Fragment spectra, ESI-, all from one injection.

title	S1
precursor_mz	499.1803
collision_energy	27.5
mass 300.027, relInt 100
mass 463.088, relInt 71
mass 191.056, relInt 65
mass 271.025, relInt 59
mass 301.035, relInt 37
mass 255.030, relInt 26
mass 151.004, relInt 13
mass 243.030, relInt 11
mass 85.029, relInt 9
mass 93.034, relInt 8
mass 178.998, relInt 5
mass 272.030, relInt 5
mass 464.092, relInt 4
Ion formula probably C23H31O12-. Much of the strong signal is not assigned to this ion.

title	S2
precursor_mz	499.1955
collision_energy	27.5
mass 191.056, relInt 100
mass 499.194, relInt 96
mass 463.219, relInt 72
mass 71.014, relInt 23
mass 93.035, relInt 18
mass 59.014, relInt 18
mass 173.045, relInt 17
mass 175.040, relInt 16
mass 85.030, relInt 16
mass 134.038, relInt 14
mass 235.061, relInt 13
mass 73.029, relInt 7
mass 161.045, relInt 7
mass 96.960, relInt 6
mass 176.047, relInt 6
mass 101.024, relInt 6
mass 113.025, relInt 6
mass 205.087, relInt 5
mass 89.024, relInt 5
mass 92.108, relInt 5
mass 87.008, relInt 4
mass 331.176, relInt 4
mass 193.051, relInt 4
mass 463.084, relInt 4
Losses from the precursor: HCl to 463.219. Fragments with one fitting formula: 161.045 C6H9O5-, 113.025 C5H5O3-, 101.024 C4H5O3-, 93.035 C6H5O-, 85.030 C4H5O2-, 73.029 C3H5O2-, 71.014 C3H3O2-, 59.014 C2H3O2-.

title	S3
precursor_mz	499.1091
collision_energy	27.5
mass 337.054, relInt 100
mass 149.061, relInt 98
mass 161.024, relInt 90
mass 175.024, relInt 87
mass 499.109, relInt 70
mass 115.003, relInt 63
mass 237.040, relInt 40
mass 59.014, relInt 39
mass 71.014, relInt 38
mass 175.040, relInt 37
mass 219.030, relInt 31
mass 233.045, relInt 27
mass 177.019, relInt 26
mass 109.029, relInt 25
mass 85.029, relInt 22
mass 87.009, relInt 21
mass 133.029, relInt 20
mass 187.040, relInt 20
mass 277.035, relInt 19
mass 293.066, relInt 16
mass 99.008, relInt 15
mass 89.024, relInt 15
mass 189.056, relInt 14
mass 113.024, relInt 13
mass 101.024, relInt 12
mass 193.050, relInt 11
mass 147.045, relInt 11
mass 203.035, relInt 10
C21H23O14-; most likely C21H24O14 as [M-H]-. No structure assigned. Estimated probability 0.99.
Assigned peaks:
m/z 59.014 C2H3O2-
m/z 71.014 C3H3O2-
m/z 85.029 C4H5O2-
m/z 87.009 C3H3O3-
m/z 89.024 C3H5O3-
m/z 99.008 C4H3O3-
m/z 101.024 C4H5O3-
m/z 109.029 C6H5O2-
m/z 113.024 C5H5O3-
m/z 115.003 C4H3O4-
m/z 133.029 C8H5O2-
m/z 147.045 C9H7O2-
m/z 149.061 C9H9O2-
m/z 161.024 C9H5O3-
m/z 175.024 C6H7O6-
m/z 175.040 C10H7O3-
m/z 177.019 C9H5O4-
m/z 187.040 C11H7O3-
m/z 189.056 C11H9O3-
m/z 193.050 C10H9O4-
m/z 203.035 C11H7O4-
m/z 219.030 C11H7O5-
m/z 233.045 C12H9O5-
m/z 237.040 C11H9O6-
m/z 277.035 C13H9O7-
m/z 293.066 C14H13O7-
m/z 499.109 C21H23O14- (precursor)

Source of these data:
Study organism: Nerium oleander
Instrument: Q Exactive
Dataset: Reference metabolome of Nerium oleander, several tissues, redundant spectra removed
